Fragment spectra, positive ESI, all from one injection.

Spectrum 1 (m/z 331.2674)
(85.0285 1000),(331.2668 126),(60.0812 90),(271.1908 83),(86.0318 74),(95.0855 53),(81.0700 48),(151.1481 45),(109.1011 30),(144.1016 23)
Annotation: Tentative composition C18H36NO4+. Likely class: Fatty Acyls. The selected precursor is its M+1 isotope peak. Retention time: 285 s.

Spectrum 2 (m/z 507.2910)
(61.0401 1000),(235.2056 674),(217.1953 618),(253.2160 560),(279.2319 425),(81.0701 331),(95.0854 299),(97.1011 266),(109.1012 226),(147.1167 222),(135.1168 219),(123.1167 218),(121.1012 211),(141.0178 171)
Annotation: Tentative composition C23H43N2O10+. Another ion of the same compound would help confirm this. Retention time: 285 s.
Peak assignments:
- 81.0701: C6H9+
- 95.0854: C7H11+
- 97.1011: C7H13+
- 109.1012: C8H13+
- 121.1012: C9H13+
- 123.1167: C9H15+
- 135.1168: C10H15+
- 141.0178: C6H5O4+
- 147.1167: C11H15+
- 217.1953: C16H25+
- 235.2056: C16H27O+
- 253.2160: C16H29O2+
- 279.2319: C18H31O2+

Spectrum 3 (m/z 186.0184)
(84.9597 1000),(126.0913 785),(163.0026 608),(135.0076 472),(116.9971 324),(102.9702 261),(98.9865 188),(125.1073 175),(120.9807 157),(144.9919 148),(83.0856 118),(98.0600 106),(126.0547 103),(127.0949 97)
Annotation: Tentative composition C10H4NO3+. May be an in-source fragment. Much of the strong signal is not assigned to this ion. Retention time: 285 s.

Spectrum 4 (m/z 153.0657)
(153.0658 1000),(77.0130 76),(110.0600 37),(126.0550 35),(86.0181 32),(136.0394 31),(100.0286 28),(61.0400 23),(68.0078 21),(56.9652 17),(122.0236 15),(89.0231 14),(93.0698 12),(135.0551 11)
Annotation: Likely N1-Methyl-2-pyridone-5-carboxamide, Cn1cc(C(N)=O)ccc1=O (C7H8N2O2, [M+H]+). Retention time: 286 s.
Chance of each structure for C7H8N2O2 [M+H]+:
- N1-Methyl-2-pyridone-5-carboxamide, Cn1cc(C(N)=O)ccc1=O (0.86)
- something else (0.14)
Peak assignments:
- 77.0130: C4HN2+
- 110.0600: C6H8NO+
- 122.0236: C6H4NO2+
- 126.0550: C6H8NO2+
- 135.0551: C7H7N2O+
- 136.0394: C7H6NO2+
- 153.0658: C7H9N2O2+ (precursor)

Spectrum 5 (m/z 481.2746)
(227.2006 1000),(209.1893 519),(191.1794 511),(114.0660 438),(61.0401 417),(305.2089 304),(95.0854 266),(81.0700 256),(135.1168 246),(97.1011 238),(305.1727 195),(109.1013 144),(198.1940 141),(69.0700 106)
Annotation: Low-mass fragments fit 135.1168 C10H15+, 114.0660 C4H8N3O+, 109.1013 C8H13+, 97.1011 C7H13+, 95.0854 C7H11+, 81.0700 C6H9+, 69.0700 C5H9+. Retention time: 286 s.

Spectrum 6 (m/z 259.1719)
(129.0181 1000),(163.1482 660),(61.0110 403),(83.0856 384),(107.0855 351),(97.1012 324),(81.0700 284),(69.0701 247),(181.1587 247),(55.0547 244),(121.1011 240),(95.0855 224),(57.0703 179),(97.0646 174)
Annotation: Low-mass fragments fit 97.1012 C7H13+, 95.0855 C7H11+, 83.0856 C6H11+, 81.0700 C6H9+, 69.0701 C5H9+, 57.0703 C4H9+, 55.0547 C4H7+. Retention time: 286 s.

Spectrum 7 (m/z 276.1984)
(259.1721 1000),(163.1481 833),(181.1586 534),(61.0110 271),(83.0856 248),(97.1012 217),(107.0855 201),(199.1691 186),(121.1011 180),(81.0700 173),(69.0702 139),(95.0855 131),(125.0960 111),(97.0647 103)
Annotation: Ranked ion formulas (unconfirmed): C14H30NO2S+, score 0.81. If right, neutral C14H29NO2S, [M+H]+. If C14H30NO2S+: fragments: 259.1721 C14H27O2S+, 199.1691 C12H23O2+, 181.1586 C12H21O+, 163.1481 C12H19+, 125.0960 C8H13O+, 121.1011 C9H13+, 107.0855 C8H11+, 97.1012 C7H13+, 97.0647 C6H9O+, 95.0855 C7H11+, 83.0856 C6H11+, 81.0700 C6H9+, 69.0702 C5H9+, 61.0110 C2H5S+. Mass differences fit NH3 to 259.1721. Retention time: 287 s.

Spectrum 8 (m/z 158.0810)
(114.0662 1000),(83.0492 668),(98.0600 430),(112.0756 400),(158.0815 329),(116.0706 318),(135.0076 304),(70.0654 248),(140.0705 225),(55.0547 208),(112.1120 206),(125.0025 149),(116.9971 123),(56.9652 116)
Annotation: Likely formula C7H11NO3 ([M+H]+, ion C7H12NO3+). Retention time: 287 s.

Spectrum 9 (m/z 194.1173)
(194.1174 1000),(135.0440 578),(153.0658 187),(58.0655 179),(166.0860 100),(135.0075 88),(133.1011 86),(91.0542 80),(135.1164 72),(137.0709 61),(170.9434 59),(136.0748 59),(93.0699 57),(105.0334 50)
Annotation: Likely formula C11H15NO2 ([M+H]+, ion C11H16NO2+). Retention time: 288 s.
Peak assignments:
- 58.0655: C3H8N+
- 91.0542: C7H7+
- 93.0699: C7H9+
- 105.0334: C7H5O+
- 133.1011: C10H13+
- 135.0440: C8H7O2+
- 135.1164: C10H15+
- 136.0748: C8H10NO+
- 166.0860: C9H12NO2+
- 194.1174: C11H16NO2+ (precursor)

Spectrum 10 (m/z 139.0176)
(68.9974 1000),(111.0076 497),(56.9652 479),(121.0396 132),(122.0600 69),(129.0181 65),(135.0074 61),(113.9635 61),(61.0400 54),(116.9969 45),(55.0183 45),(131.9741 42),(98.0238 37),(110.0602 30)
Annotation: Likely calcium adduct ion: CaC4H7N2O+. This scan alone may not settle the call. Retention time: 288 s.

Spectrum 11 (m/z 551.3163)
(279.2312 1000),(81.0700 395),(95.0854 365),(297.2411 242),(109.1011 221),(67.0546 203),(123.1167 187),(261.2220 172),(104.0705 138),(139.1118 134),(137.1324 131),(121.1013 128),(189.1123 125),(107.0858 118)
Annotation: Ranked ion formulas (unconfirmed): C25H47N2O11+, score 0.39. Low-mass fragments fit 139.1118 C9H15O+, 137.1324 C10H17+, 123.1167 C9H15+, 121.1013 C9H13+, 109.1011 C8H13+, 107.0858 C8H11+, 104.0705 C4H10NO2+, 95.0854 C7H11+, 81.0700 C6H9+, 67.0546 C5H7+. Retention time: 288 s.

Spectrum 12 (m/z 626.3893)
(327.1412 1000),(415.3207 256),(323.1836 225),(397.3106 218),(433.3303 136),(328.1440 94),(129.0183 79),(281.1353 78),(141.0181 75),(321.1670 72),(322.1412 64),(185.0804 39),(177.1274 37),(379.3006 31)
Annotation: The ion is C33H56NO10+. Another ion of the same compound would help confirm this. Retention time: 289 s.

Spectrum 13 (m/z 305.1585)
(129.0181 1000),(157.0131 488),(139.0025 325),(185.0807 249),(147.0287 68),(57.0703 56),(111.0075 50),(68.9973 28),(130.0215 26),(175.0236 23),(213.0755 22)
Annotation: Tentatively 5-butoxy-3-butoxycarbonyl-3-hydroxy-5-oxopentanoic acid, CCCCOC(=O)CC(O)(CC(=O)O)C(=O)OCCCC or a related isomer (C14H24O7, [M+H]+). Likely class: Carboxylic acids and derivatives. Retention time: 289 s.
Chance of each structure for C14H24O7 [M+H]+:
- 5-butoxy-3-butoxycarbonyl-3-hydroxy-5-oxopentanoic acid, CCCCOC(=O)CC(O)(CC(=O)O)C(=O)OCCCC (0.36)
- 1,3-Dibutyl citrate, CCCCOC(=O)CC(O)(CC(=O)OCCCC)C(=O)O (0.22)
- CCCCOC(=O)CC(O)(CC(=O)OCC)C(=O)OCC (0.03)
- something else (0.39)
Peak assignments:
- 57.0703: C4H9+
- 111.0075: C5H3O3+
- 129.0181: C5H5O4+
- 147.0287: C5H7O5+
- 157.0131: C6H5O5+
- 185.0807: C9H13O4+

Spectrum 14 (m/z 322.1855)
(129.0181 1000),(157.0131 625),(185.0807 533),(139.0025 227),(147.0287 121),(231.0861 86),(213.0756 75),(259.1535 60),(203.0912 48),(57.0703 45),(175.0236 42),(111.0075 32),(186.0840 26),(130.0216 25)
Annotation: Tentatively 1,3-Dibutyl citrate, CCCCOC(=O)CC(O)(CC(=O)OCCCC)C(=O)O or a related isomer (C14H24O7, [M+NH4]+). Likely class: Carboxylic acids and derivatives. Retention time: 289 s.
Chance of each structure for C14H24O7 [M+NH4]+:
- 1,3-Dibutyl citrate, CCCCOC(=O)CC(O)(CC(=O)OCCCC)C(=O)O (0.28)
- 5-butoxy-3-butoxycarbonyl-3-hydroxy-5-oxopentanoic acid, CCCCOC(=O)CC(O)(CC(=O)O)C(=O)OCCCC (0.09)
- something else (0.63)
Peak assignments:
- 57.0703: C4H9+
- 129.0181: C5H5O4+
- 147.0287: C5H7O5+
- 157.0131: C6H5O5+
- 175.0236: C6H7O6+
- 203.0912: C9H15O5+
- 259.1535: C13H23O5+

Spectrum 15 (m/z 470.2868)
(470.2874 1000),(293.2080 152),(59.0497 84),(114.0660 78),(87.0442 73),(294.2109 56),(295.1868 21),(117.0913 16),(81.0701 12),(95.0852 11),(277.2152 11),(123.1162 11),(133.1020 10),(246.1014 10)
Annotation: Likely formula C26H41NO5 ([M+Na]+, ion C26H41NNaO5+). Likely class: Steroids and steroid derivatives. Another ion of the same compound would help confirm this. Retention time: 290 s.
Peak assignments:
- 59.0497: C3H7O+
- 81.0701: C6H9+
- 87.0442: C4H7O2+
- 95.0852: C7H11+
- 117.0913: C6H13O2+
- 123.1162: C9H15+
- 133.1020: C10H13+
- 277.2152: C18H29O2+
- 293.2080: C16H30NaO3+
- 295.1868: C15H28NaO4+
- 470.2874: C26H41NNaO5+ (precursor)

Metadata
Organism: Homo sapiens
MS platform: Q Exactive
Run details: clinical group: no diabetes, overweight; method: C18 RP-UHPLC, positive mode, Q Exactive; material: urine
Title: IIN - Seed Urine Data
Keywords: Urine, Diabetes, Human
